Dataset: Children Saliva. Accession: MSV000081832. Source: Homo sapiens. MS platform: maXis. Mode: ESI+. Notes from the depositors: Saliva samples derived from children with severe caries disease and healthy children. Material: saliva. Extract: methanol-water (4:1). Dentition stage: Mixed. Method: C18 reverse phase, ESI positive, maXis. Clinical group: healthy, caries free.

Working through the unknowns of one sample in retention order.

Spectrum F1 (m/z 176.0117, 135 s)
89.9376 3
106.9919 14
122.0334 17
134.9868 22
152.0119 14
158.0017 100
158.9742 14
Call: Precursor loses H2O to 158.0017. Formula candidates: C4H6N3O3S+ 0.41.

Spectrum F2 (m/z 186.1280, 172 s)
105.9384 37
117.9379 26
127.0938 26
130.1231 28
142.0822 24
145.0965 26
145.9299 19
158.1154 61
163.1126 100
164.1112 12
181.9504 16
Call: Unassigned.

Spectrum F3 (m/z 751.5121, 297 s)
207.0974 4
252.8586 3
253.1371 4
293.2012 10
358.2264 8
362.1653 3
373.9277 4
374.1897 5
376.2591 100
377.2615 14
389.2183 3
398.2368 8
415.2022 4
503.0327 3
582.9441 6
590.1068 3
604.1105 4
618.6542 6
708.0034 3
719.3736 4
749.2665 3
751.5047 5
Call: Ion formula probably C42H67N6O6+. This ion alone may not settle the call. Confidence 0.58.

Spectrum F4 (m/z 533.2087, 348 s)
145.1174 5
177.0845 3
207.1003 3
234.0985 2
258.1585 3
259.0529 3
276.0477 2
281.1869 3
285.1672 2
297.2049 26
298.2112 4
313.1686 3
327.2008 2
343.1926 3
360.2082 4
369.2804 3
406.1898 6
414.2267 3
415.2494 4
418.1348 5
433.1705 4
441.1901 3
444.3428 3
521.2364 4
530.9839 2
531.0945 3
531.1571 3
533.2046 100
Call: Ion formula probably C29H35NaO6P+. This ion alone may not settle the call.

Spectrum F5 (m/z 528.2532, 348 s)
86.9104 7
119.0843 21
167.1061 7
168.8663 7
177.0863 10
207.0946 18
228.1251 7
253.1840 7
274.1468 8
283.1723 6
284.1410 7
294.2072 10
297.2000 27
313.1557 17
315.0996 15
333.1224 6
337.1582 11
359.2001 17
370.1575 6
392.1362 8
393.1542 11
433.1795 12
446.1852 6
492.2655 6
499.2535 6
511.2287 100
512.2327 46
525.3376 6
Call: Ion formula probably C29H39NO6P+. This ion alone may not settle the call. Confidence 0.51.

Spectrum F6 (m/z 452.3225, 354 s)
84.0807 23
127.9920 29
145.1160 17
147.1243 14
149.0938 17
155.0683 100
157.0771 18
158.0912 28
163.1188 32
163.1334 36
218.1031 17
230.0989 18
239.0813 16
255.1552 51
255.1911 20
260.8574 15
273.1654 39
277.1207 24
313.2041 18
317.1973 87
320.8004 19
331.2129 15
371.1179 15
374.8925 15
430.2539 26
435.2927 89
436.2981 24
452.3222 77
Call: Composition C22H46NO8+; not identified further. This ion alone may not settle the call. Some main peaks are unassigned, so the spectrum may be mixed.

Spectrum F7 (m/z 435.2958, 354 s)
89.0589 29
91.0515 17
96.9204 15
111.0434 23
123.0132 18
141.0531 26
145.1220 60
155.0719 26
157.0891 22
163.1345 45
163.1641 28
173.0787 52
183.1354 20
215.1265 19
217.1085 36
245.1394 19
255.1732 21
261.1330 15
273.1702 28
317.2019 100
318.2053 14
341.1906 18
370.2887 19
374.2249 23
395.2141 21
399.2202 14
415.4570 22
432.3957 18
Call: Composition C22H43O8+; not identified further. Some main peaks are unassigned, so the spectrum may be mixed.

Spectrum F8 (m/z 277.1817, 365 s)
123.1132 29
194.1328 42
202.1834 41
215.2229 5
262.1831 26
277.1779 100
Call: Ion formula probably C17H25O3+. A better scan would help confirm this. Some main peaks are unassigned, so the spectrum may be mixed.

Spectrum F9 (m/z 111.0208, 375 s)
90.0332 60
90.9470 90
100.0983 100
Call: Ion formula probably C2H8O3P+.

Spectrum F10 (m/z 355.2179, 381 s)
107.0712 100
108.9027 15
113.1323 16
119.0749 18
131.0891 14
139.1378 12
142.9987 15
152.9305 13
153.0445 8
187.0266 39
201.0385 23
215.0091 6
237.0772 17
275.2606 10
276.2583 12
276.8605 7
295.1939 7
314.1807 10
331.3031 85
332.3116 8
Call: Precursor loses SO3 to 275.2606. Fragments with one fitting formula: 113.1323 C8H17+.

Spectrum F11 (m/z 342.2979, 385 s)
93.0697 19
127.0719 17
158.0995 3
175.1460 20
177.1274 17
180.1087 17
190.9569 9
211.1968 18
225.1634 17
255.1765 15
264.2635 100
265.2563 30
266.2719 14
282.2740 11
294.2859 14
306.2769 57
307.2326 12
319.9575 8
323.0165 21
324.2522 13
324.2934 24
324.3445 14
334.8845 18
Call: Precursor loses 2 H2O to 306.2769. Fragments with one fitting formula: 93.0697 C7H9+.

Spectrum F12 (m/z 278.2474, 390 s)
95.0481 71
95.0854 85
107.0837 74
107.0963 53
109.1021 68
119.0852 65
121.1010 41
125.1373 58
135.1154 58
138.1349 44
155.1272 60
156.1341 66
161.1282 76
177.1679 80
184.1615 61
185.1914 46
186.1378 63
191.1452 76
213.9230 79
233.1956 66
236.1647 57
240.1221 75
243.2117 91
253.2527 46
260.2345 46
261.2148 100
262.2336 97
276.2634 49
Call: Fragments with one fitting formula: 121.1010 C9H13+, 119.0852 C9H11+, 109.1021 C8H13+, 95.0854 C7H11+.

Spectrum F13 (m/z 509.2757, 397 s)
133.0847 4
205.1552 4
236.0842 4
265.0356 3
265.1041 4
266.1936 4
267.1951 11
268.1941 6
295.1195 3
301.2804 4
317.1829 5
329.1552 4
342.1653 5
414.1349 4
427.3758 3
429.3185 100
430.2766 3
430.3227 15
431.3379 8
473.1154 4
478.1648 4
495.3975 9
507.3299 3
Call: Precursor loses SO3 to 429.3185. Tentatively C12-alkyl-5-ethoxy-sulfate, CCCCCCCCCCCCOCCOCCOCCOCCOCCOS(=O)(=O)O or a related isomer (C22H46O9S, [M+Na]+). Likely class: Organic sulfuric acids and derivatives. This ion alone may not settle the call. Confidence 0.68.

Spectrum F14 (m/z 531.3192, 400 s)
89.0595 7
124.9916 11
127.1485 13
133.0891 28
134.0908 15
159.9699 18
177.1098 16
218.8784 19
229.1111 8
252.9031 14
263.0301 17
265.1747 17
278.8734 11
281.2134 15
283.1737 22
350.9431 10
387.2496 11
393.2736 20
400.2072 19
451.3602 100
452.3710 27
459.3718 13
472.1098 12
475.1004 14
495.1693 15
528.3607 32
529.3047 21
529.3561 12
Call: Precursor loses SO3 to 451.3602. Fragments with one fitting formula: 127.1485 C9H19+, 89.0595 C4H9O2+.

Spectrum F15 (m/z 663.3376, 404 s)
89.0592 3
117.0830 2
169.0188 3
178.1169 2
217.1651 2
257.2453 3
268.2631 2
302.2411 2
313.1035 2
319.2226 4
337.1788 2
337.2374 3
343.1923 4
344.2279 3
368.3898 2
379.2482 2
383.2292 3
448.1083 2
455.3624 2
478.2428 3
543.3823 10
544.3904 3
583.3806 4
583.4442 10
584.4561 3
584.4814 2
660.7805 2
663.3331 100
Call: Precursor loses SO3 to 583.3806. Fragments with one fitting formula: 89.0592 C4H9O2+.

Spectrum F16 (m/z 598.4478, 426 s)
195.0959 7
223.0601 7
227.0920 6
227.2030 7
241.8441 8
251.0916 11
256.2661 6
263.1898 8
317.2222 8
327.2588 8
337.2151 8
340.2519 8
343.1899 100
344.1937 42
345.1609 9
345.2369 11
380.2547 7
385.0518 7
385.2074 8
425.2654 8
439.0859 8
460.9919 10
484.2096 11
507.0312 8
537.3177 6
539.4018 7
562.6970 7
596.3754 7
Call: Ion formula probably C37H60NO5+. Confidence 0.58.

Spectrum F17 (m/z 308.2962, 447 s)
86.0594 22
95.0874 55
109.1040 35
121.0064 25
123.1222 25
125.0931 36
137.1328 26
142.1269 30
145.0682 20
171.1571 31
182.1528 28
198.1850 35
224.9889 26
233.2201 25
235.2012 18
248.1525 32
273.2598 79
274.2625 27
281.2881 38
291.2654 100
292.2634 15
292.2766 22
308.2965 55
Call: Precursor loses H2O + NH3 to 273.2598. Ion formula probably C20H38NO+.

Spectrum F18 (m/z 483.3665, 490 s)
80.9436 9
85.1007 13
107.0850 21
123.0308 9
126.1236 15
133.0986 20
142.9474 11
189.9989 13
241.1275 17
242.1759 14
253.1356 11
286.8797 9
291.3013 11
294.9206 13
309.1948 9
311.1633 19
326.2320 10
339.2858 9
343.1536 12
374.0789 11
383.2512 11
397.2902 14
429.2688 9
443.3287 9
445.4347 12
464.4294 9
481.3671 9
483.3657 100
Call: Fragments with one fitting formula: 107.0850 C8H11+, 85.1007 C6H13+.

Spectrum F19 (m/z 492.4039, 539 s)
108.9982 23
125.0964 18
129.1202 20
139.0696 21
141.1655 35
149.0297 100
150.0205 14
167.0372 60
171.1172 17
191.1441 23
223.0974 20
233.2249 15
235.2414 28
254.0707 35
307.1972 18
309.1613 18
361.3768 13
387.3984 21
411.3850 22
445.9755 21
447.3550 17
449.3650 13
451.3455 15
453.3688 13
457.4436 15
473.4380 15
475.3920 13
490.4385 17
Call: Fragments with one fitting formula: 171.1172 C13H15+, 125.0964 C8H13O+.

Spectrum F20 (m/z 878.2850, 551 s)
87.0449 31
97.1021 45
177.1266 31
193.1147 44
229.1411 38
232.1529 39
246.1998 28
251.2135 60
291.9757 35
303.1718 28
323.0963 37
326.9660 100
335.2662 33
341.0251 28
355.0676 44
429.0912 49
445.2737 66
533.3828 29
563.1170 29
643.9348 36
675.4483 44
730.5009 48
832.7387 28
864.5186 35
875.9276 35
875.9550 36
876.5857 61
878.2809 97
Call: Fragments with one fitting formula: 97.1021 C7H13+, 87.0449 C4H7O2+.
